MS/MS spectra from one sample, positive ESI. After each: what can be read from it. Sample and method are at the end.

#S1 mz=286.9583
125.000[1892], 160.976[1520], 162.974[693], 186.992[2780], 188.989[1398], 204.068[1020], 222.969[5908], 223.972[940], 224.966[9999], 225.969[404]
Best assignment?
Ion formula probably C6H13Cl3O4P+. What was isolated is the M+2 isotope of that ion. RT = 20.7 min

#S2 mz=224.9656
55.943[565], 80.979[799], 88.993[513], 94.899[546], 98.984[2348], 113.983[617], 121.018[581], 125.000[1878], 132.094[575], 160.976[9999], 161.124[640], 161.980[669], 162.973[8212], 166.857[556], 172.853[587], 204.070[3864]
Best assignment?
Likely inorganic or metal-containing ion. Estimated probability 0.80. RT = 20.7 min

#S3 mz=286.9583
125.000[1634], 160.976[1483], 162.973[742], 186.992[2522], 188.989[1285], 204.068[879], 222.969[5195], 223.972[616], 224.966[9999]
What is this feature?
The ion is C6H13Cl3O4P+. What was isolated is the M+2 isotope of that ion. RT = 21.3 min

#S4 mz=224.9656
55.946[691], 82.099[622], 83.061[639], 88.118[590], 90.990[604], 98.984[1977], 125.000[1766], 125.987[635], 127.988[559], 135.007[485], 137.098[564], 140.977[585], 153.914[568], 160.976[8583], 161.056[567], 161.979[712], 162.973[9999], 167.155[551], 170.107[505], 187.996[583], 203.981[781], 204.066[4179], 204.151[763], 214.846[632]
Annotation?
Likely inorganic or metal-containing ion. Estimated probability 0.80. RT = 21.3 min

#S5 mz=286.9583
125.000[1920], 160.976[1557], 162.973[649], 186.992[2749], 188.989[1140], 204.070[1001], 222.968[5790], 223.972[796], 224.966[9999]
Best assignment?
Ion formula probably C6H13Cl3O4P+. What was isolated is the M+2 isotope of that ion. RT = 21.6 min

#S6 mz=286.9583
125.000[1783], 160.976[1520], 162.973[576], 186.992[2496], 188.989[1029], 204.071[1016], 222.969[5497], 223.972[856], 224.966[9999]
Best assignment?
The ion is C6H13Cl3O4P+. What was isolated is the M+2 isotope of that ion. RT = 22.4 min

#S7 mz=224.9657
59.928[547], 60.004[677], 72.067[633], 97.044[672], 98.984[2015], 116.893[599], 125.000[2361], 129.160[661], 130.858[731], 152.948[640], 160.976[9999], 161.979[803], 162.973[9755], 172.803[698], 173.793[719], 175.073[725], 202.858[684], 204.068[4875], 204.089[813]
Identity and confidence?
Likely inorganic or metal-containing ion. Estimated probability 0.80. RT = 22.5 min

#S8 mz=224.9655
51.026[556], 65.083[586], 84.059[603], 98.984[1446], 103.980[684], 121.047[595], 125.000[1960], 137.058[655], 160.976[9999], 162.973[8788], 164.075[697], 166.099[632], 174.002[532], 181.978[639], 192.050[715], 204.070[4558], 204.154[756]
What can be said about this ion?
Likely inorganic or metal-containing ion. Estimated probability 0.80. RT = 22.8 min

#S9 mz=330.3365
174.992[576], 251.000[959], 252.997[1925], 286.310[745] (C18H40NO+ loss of C2H4O), 312.326[9999] (C20H42NO+ loss of H2O), 313.329[1894], 330.336[587] (C20H44NO2+ precursor)
What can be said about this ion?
Ion formula probably C20H44NO2+. Estimated probability 0.84. RT = 23.3 min.
Structure candidates for C20H43NO2 [M+H]+, most likely first: 2-[hexadecyl(2-hydroxyethyl)amino]ethanol, CCCCCCCCCCCCCCCCN(CCO)CCO, p=0.19; not listed, p=0.81

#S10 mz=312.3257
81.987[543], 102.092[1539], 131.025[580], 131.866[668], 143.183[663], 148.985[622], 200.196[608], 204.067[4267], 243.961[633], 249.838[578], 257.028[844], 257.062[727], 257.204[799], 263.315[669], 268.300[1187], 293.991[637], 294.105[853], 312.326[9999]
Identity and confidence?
Ion formula probably C20H42NO+. This ion alone may not settle the call. RT = 23.3 min

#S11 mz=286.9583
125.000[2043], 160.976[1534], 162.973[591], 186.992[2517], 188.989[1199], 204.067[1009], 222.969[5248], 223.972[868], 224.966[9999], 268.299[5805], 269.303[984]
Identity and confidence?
Ion formula probably C6H13Cl3O4P+. What was isolated is the M+2 isotope of that ion. RT = 23.6 min

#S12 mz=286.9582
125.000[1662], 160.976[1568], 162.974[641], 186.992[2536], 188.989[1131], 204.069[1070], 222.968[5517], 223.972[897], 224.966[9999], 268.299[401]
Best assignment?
The ion is C6H13Cl3O4P+. What was isolated is the M+2 isotope of that ion. RT = 24.3 min

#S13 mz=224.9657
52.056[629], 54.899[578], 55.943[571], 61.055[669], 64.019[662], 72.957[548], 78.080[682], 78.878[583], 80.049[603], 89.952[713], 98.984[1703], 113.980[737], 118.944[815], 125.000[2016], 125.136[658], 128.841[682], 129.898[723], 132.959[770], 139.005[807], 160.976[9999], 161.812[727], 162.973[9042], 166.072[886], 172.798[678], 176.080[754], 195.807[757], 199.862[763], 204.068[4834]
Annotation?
Likely inorganic or metal-containing ion. Estimated probability 0.65. RT = 24.5 min

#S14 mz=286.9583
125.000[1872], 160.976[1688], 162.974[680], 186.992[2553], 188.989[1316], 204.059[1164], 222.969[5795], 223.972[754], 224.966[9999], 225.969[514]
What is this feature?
Likely inorganic or metal-containing ion. Estimated probability 0.80. RT = 25.3 min

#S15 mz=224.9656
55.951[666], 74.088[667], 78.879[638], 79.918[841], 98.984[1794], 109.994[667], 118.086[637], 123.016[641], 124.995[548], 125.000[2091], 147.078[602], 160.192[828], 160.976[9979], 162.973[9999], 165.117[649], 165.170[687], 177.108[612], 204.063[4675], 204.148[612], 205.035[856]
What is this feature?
Likely inorganic or metal-containing ion. Estimated probability 0.80. RT = 25.9 min

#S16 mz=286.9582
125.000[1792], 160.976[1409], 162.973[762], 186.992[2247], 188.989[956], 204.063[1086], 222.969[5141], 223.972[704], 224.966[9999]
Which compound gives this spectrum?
Ion formula probably C6H13Cl3O4P+. What was isolated is the M+2 isotope of that ion. RT = 26.1 min

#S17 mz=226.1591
134.096[3654] (C9H12N+ loss of C7H8), 149.120[817], 170.096[9999] (C12H12N+ loss of C4H8), 171.099[1041], 204.069[1418], 211.135[685], 226.159[5200] (C16H20N+ precursor)
Annotation?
The ion is C16H20N+. A better scan would help confirm this. Estimated probability 0.98. RT = 26.4 min

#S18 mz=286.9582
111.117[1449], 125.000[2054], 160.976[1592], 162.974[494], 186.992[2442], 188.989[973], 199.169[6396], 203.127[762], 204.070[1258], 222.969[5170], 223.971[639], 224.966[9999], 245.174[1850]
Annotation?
Ion formula probably C6H13Cl3O4P+. What was isolated is the M+2 isotope of that ion. RT = 26.8 min

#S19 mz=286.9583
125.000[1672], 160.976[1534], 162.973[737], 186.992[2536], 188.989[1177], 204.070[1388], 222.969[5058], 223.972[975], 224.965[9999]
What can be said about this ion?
The ion is C6H13Cl3O4P+. What was isolated is the M+2 isotope of that ion. RT = 27.7 min

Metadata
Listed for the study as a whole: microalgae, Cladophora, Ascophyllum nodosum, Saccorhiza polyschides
Mass spectrometer: LTQ Orbitrap
Material: microalgal culture extract
Extract: ethyl acetate
Strain: CCAP 66-41
Study: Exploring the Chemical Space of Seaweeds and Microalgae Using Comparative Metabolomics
